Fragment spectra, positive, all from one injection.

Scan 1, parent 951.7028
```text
m/z:81.0699; rel_int:32
m/z:95.0863; rel_int:40
m/z:102.1281; rel_int:43
m/z:121.1011; rel_int:39
m/z:301.2284; rel_int:71; ion:C19H34K+
m/z:821.5950; rel_int:39
m/z:822.6097; rel_int:108
m/z:823.5911; rel_int:152
m/z:854.6043; rel_int:55
m/z:863.4265; rel_int:61
m/z:863.6148; rel_int:1000; ion:C52H88KO7+
m/z:883.7665; rel_int:56
m/z:933.6880; rel_int:61
```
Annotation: Tentative composition C57H100KO8+. Observed at 13.9 min. Energy setting: 25.

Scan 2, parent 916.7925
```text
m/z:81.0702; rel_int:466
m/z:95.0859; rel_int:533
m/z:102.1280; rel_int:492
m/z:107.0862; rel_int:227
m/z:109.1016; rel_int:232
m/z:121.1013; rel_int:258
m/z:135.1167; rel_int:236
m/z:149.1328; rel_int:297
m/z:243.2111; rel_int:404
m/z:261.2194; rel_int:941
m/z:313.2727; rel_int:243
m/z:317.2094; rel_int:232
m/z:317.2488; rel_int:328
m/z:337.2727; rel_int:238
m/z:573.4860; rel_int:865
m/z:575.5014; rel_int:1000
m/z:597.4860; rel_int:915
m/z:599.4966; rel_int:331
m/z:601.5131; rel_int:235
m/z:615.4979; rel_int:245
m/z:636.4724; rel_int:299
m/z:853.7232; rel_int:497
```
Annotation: By mass alone: 149.1328 C11H17+, 135.1167 C10H15+, 121.1013 C9H13+, 109.1016 C8H13+, 107.0862 C8H11+, 102.1280 C6H16N+, 95.0859 C7H11+, 81.0702 C6H9+. Observed at 13.9 min. Energy setting: 25.

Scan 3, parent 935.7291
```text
m/z:95.0858; rel_int:30
m/z:247.1294; rel_int:45
m/z:333.2013; rel_int:51
m/z:335.2181; rel_int:71
m/z:565.3885; rel_int:43; ion:C34H54NaO5+
m/z:567.3988; rel_int:36
m/z:601.5168; rel_int:44; ion:C37H70NaO4+
m/z:623.5029; rel_int:78
m/z:635.4673; rel_int:30
m/z:653.4733; rel_int:119; ion:C39H66NaO6+
m/z:655.4907; rel_int:70; ion:C39H68NaO6+
m/z:695.5198; rel_int:60
m/z:751.5869; rel_int:37
m/z:805.6210; rel_int:97
m/z:806.6343; rel_int:96
m/z:807.6100; rel_int:438; ion:C49H84NaO7+
m/z:819.6412; rel_int:37
m/z:823.6425; rel_int:45
m/z:835.6385; rel_int:35
m/z:847.6404; rel_int:807; ion:C52H88NaO7+
m/z:917.7196; rel_int:258; ion:C57H98NaO7+
m/z:935.7270; rel_int:1000; ion:precursor
```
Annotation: Tentative composition C57H100NaO8+. Observed at 13.9 min. Energy setting: 25.

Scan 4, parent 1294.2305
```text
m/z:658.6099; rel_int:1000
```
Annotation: Ion formula C82H162N2NaO6+; adduct and structure open. Another ion of the same compound would help confirm this. Much of the strong signal is not assigned to this ion. Observed at 13.9 min. Energy setting: 25.

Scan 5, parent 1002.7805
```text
m/z:88.1124; rel_int:84; ion:C5H14N+
m/z:102.1278; rel_int:96; ion:C6H16N+
m/z:252.2676; rel_int:90
m/z:264.2678; rel_int:1000; ion:C18H34N+
m/z:282.2783; rel_int:115; ion:C18H36NO+
m/z:292.2990; rel_int:158; ion:C20H38N+
m/z:630.6526; rel_int:32
m/z:642.6551; rel_int:124; ion:C44H84NO+
m/z:660.6641; rel_int:409; ion:C44H86NO2+
m/z:984.7719; rel_int:96; ion:C56H106NO12+
```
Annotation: Tentatively the lipid Hex2Cer 44:1;O2 (C56H107NO13, [M+H]+). Observed at 13.9 min. Energy setting: 25.

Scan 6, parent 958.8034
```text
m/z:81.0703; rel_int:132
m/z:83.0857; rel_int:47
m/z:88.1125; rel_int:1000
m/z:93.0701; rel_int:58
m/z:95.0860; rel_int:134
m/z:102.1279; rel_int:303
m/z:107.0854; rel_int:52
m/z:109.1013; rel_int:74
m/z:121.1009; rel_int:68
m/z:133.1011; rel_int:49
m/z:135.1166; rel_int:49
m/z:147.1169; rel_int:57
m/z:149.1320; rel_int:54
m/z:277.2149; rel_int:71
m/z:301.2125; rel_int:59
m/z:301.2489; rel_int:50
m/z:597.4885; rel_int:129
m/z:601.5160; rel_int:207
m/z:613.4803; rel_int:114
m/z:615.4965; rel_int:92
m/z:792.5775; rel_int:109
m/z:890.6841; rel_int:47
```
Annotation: By mass alone: 149.1320 C11H17+, 147.1169 C11H15+, 121.1009 C9H13+, 109.1013 C8H13+, 107.0854 C8H11+, 102.1279 C6H16N+, 95.0860 C7H11+, 93.0701 C7H9+, 88.1125 C5H14N+, 81.0703 C6H9+. Observed at 14.0 min. Energy setting: 25.

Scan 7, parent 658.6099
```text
m/z:164.6442; rel_int:12
m/z:313.2728; rel_int:25; ion:C19H37O3+
m/z:658.6095; rel_int:1000; ion:precursor
```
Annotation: Lipid Cer 41:1;O2 (C41H81NO3, [M+Na]+); chains and positions are not fixed. Another ion of the same compound would help confirm this. Observed at 14.0 min. Energy setting: 25.

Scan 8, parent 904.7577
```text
m/z:81.0703; rel_int:502; ion:C6H9+
m/z:83.0859; rel_int:222; ion:C6H11+
m/z:93.0702; rel_int:177; ion:C7H9+
m/z:95.0858; rel_int:504; ion:C7H11+
m/z:97.1014; rel_int:175; ion:C7H13+
m/z:109.1012; rel_int:332; ion:C8H13+
m/z:121.1012; rel_int:226; ion:C9H13+
m/z:123.1167; rel_int:208; ion:C9H15+
m/z:135.1167; rel_int:185; ion:C10H15+
m/z:261.2201; rel_int:226
m/z:277.2156; rel_int:300; ion:C18H29O2+
m/z:293.2103; rel_int:347; ion:C18H29O3+
m/z:313.2737; rel_int:183; ion:C19H37O3+
m/z:573.4852; rel_int:246
m/z:575.5023; rel_int:1000; ion:C37H67O4+
m/z:577.5195; rel_int:311; ion:C37H69O4+
m/z:589.4814; rel_int:169; ion:C37H65O5+
m/z:597.4881; rel_int:356
m/z:603.5341; rel_int:331; ion:C39H71O4+
m/z:605.5577; rel_int:360
m/z:613.4812; rel_int:285
m/z:631.4783; rel_int:196
```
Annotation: Tentative composition C55H102NO8+. Observed at 14.0 min. Energy setting: 25.

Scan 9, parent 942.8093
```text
m/z:81.0703; rel_int:355; ion:C6H9+
m/z:88.1124; rel_int:331
m/z:95.0860; rel_int:345; ion:C7H11+
m/z:102.1281; rel_int:268
m/z:109.1015; rel_int:239; ion:C8H13+
m/z:121.1013; rel_int:191; ion:C9H13+
m/z:135.1170; rel_int:227; ion:C10H15+
m/z:149.1322; rel_int:232; ion:C11H17+
m/z:161.1320; rel_int:189; ion:C12H17+
m/z:243.2119; rel_int:222; ion:C18H27+
m/z:261.2208; rel_int:564; ion:C18H29O+
m/z:263.2375; rel_int:208; ion:C18H31O+
m/z:319.2243; rel_int:236
m/z:337.2730; rel_int:177; ion:C21H37O3+
m/z:597.4877; rel_int:741; ion:C39H65O4+
m/z:599.5016; rel_int:1000; ion:C39H67O4+
m/z:601.5173; rel_int:761; ion:C39H69O4+
m/z:638.4835; rel_int:435
m/z:661.4802; rel_int:261
m/z:662.4809; rel_int:526
m/z:686.4842; rel_int:212
m/z:879.7409; rel_int:439; ion:C57H99O6+
```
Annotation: Tentative composition C59H108NO7+. A better scan would help confirm this. Observed at 14.0 min. Energy setting: 25.

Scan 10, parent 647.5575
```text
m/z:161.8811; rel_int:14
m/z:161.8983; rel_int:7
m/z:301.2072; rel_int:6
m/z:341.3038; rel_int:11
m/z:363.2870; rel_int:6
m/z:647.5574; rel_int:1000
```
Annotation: Ion formula C39H76NaO5+; adduct and structure open. Another ion of the same compound would help confirm this. Observed at 14.0 min. Energy setting: 25.

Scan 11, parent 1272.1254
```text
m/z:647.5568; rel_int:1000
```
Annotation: Tentative composition C78H152NaO10+. Much of the strong signal is not assigned to this ion. Observed at 14.0 min. Energy setting: 25.

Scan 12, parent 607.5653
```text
m/z:81.0703; rel_int:90; ion:C6H9+
m/z:83.0859; rel_int:70; ion:C6H11+
m/z:85.1015; rel_int:113; ion:C6H13+
m/z:95.0858; rel_int:154; ion:C7H11+
m/z:97.1014; rel_int:97; ion:C7H13+
m/z:99.1168; rel_int:10; ion:C7H15+
m/z:109.1013; rel_int:97; ion:C8H13+
m/z:111.1169; rel_int:48; ion:C8H15+
m/z:113.1325; rel_int:6
m/z:123.1167; rel_int:64; ion:C9H15+
m/z:125.1320; rel_int:13; ion:C9H17+
m/z:137.1321; rel_int:31; ion:C10H17+
m/z:151.1474; rel_int:12; ion:C11H19+
m/z:151.8837; rel_int:12
m/z:165.1636; rel_int:7; ion:C12H21+
m/z:249.2568; rel_int:14
m/z:267.2674; rel_int:86
m/z:301.2341; rel_int:8
m/z:439.1986; rel_int:11
m/z:495.2638; rel_int:35
m/z:551.3284; rel_int:14
m/z:607.5646; rel_int:1000; ion:precursor
```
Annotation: Tentative composition C39H75O4+. Observed at 14.0 min. Energy setting: 25.

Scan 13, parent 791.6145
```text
m/z:81.0702; rel_int:20; ion:C6H9+
m/z:83.0858; rel_int:9; ion:C6H11+
m/z:87.9545; rel_int:34
m/z:93.0703; rel_int:9; ion:C7H9+
m/z:95.0859; rel_int:17; ion:C7H11+
m/z:97.1014; rel_int:7; ion:C7H13+
m/z:107.0855; rel_int:7; ion:C8H11+
m/z:109.1012; rel_int:9; ion:C8H13+
m/z:123.1171; rel_int:10; ion:C9H15+
m/z:135.1165; rel_int:19; ion:C10H15+
m/z:164.0071; rel_int:8
m/z:184.0730; rel_int:19; ion:C9H12O4+•
m/z:197.8953; rel_int:8
m/z:197.9160; rel_int:8
m/z:339.2891; rel_int:9
m/z:489.3917; rel_int:72; ion:C29H54NaO4+
m/z:511.3748; rel_int:120; ion:C31H52NaO4+
m/z:599.5014; rel_int:54; ion:C37H68NaO4+
m/z:606.5496; rel_int:30
m/z:621.4842; rel_int:84; ion:C39H66NaO4+
m/z:650.5220; rel_int:49
m/z:791.6141; rel_int:1000; ion:precursor
```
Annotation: Tentative composition C49H84NaO6+. Observed at 14.0 min. Energy setting: 25.

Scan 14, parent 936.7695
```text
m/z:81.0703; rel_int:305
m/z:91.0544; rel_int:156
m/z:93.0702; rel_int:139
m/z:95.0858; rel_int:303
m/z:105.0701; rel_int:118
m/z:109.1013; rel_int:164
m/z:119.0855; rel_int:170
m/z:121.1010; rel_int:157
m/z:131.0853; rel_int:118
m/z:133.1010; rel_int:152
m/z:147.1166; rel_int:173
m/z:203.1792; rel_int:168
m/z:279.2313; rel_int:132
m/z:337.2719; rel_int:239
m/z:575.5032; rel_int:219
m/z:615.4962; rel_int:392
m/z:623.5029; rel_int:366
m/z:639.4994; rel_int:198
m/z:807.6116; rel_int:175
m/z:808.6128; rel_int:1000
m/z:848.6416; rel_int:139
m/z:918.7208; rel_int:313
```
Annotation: By mass alone: 147.1166 C11H15+, 133.1010 C10H13+, 131.0853 C10H11+, 121.1010 C9H13+, 119.0855 C9H11+, 109.1013 C8H13+, 105.0701 C8H9+, 95.0858 C7H11+, 93.0702 C7H9+, 91.0544 C7H7+, 81.0703 C6H9+. Often a marker: 91.0544 (benzyl or tropylium); isomers are possible. Observed at 14.0 min. Energy setting: 25.

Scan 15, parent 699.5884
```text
m/z:174.8883; rel_int:12
m/z:174.9070; rel_int:7
m/z:301.2066; rel_int:6
m/z:339.2883; rel_int:15
m/z:361.2703; rel_int:8; ion:C21H38NaO3+
m/z:395.3497; rel_int:6; ion:C23H48NaO3+
m/z:417.3352; rel_int:7
m/z:699.5878; rel_int:1000; ion:precursor
```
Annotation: Tentative composition C43H80NaO5+. Observed at 14.0 min. Energy setting: 25.

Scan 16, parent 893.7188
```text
m/z:81.0703; rel_int:8; ion:C6H9+
m/z:95.0858; rel_int:9; ion:C7H11+
m/z:301.2163; rel_int:9; ion:C20H29O2+
m/z:319.2232; rel_int:60
m/z:575.5013; rel_int:18; ion:C35H68NaO4+
m/z:597.4842; rel_int:27; ion:C37H66NaO4+
m/z:611.4633; rel_int:5; ion:C37H64NaO5+
m/z:613.4800; rel_int:65; ion:C37H66NaO5+
m/z:617.4529; rel_int:6
m/z:637.4792; rel_int:87; ion:C39H66NaO5+
m/z:893.7170; rel_int:1000; ion:precursor
```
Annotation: Tentative composition C55H98NaO7+. Observed at 14.0 min. Energy setting: 25.

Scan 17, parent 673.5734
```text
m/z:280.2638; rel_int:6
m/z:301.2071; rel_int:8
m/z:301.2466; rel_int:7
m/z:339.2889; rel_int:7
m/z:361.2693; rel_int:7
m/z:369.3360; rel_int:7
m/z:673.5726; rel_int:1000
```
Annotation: Ion formula C41H78NaO5+; adduct and structure open. Another ion of the same compound would help confirm this. Observed at 14.0 min. Energy setting: 25.

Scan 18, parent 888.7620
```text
m/z:81.0703; rel_int:513; ion:C6H9+
m/z:83.0860; rel_int:196; ion:C6H11+
m/z:93.0701; rel_int:271; ion:C7H9+
m/z:95.0858; rel_int:482; ion:C7H11+
m/z:107.0856; rel_int:250; ion:C8H11+
m/z:109.1014; rel_int:298; ion:C8H13+
m/z:121.1012; rel_int:276; ion:C9H13+
m/z:135.1166; rel_int:230; ion:C10H15+
m/z:149.1322; rel_int:255; ion:C11H17+
m/z:161.1320; rel_int:279; ion:C12H17+
m/z:163.1478; rel_int:223; ion:C12H19+
m/z:243.2101; rel_int:360; ion:C18H27+
m/z:261.2207; rel_int:750; ion:C18H29O+
m/z:313.2733; rel_int:199; ion:C19H37O3+
m/z:317.2458; rel_int:247
m/z:337.2727; rel_int:452; ion:C21H37O3+
m/z:573.4869; rel_int:593; ion:C37H65O4+
m/z:575.5020; rel_int:1000; ion:C37H67O4+
m/z:591.5068; rel_int:199
m/z:595.4714; rel_int:374
m/z:597.4872; rel_int:979
m/z:853.7258; rel_int:794; ion:C55H97O6+
```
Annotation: Tentative composition C55H102NO7+. Observed at 14.1 min. Energy setting: 25.

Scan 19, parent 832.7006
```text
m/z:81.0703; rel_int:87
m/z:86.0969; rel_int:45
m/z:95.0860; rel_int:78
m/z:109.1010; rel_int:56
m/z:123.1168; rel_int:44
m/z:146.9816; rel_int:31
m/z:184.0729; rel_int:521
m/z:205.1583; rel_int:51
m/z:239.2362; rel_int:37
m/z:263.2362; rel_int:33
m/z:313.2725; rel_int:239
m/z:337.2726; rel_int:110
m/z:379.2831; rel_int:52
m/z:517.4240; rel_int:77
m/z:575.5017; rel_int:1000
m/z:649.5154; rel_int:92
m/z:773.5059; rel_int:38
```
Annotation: By mass alone: 109.1010 C8H13+, 95.0860 C7H11+, 81.0703 C6H9+. Observed at 14.1 min. Energy setting: 25.

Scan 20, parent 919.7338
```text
m/z:81.0703; rel_int:9; ion:C6H9+
m/z:95.0858; rel_int:9; ion:C7H11+
m/z:121.1016; rel_int:5; ion:C9H13+
m/z:226.9523; rel_int:6
m/z:229.9213; rel_int:11
m/z:229.9504; rel_int:6
m/z:301.2117; rel_int:11
m/z:319.2233; rel_int:57
m/z:599.5021; rel_int:6
m/z:601.5199; rel_int:18
m/z:623.4987; rel_int:27
m/z:637.4796; rel_int:83; ion:C39H66NaO5+
m/z:639.4944; rel_int:79; ion:C39H68NaO5+
m/z:919.7328; rel_int:1000; ion:precursor
```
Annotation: Tentative composition C57H100NaO7+. Observed at 14.1 min. Energy setting: 25.

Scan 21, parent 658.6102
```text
m/z:81.0703; rel_int:18; ion:C6H9+
m/z:83.0859; rel_int:9; ion:C6H11+
m/z:89.0599; rel_int:25
m/z:95.0857; rel_int:18; ion:C7H11+
m/z:131.0853; rel_int:9; ion:C10H11+
m/z:133.0858; rel_int:36
m/z:135.1162; rel_int:8; ion:C10H15+
m/z:171.1165; rel_int:8; ion:C13H15+
m/z:177.1115; rel_int:12
m/z:227.1786; rel_int:10
m/z:264.2678; rel_int:120
m/z:282.2786; rel_int:16; ion:C18H36NO+
m/z:292.2997; rel_int:12; ion:C20H38N+
m/z:293.2269; rel_int:15
m/z:301.2325; rel_int:16
m/z:311.2377; rel_int:8
m/z:313.2725; rel_int:158
m/z:337.2726; rel_int:21; ion:C19H38NaO3+
m/z:385.2715; rel_int:16
m/z:459.2834; rel_int:11
m/z:623.5044; rel_int:20
m/z:658.6098; rel_int:1000; ion:precursor
```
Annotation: Ion formula C41H81NNaO3+; adduct and structure open. Another ion of the same compound would help confirm this. Observed at 14.1 min. Energy setting: 25.

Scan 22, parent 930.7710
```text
m/z:81.0703; rel_int:596; ion:C6H9+
m/z:83.0858; rel_int:279; ion:C6H11+
m/z:88.1125; rel_int:627
m/z:93.0702; rel_int:235; ion:C7H9+
m/z:95.0859; rel_int:579; ion:C7H11+
m/z:102.1277; rel_int:200
m/z:107.0857; rel_int:227; ion:C8H11+
m/z:109.1011; rel_int:393; ion:C8H13+
m/z:121.1011; rel_int:394; ion:C9H13+
m/z:135.1169; rel_int:317; ion:C10H15+
m/z:161.1320; rel_int:206; ion:C12H17+
m/z:277.2161; rel_int:248; ion:C18H29O2+
m/z:293.2108; rel_int:245; ion:C18H29O3+
m/z:339.2892; rel_int:213; ion:C21H39O3+
m/z:597.4910; rel_int:345; ion:C39H65O4+
m/z:599.4994; rel_int:384
m/z:601.5182; rel_int:1000; ion:C39H69O4+
m/z:603.5306; rel_int:465
m/z:613.4792; rel_int:240
m/z:631.4804; rel_int:220; ion:C38H65NO6+•
m/z:631.5717; rel_int:213
m/z:879.7411; rel_int:226
```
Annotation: Tentative composition C57H104NO8+. A better scan would help confirm this. Observed at 14.1 min. Energy setting: 25.

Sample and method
Sample origin: Mus musculus
Instrument: Thermo Q Exactive Plus Orbitrap
Study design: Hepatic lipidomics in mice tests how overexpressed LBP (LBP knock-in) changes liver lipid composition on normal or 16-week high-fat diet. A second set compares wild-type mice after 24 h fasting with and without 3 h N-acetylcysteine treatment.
Treatment: 24 h fasting, no NAC
Method: positive mode, reversed phase C18
Material: liver
Genotype: wild type
Sample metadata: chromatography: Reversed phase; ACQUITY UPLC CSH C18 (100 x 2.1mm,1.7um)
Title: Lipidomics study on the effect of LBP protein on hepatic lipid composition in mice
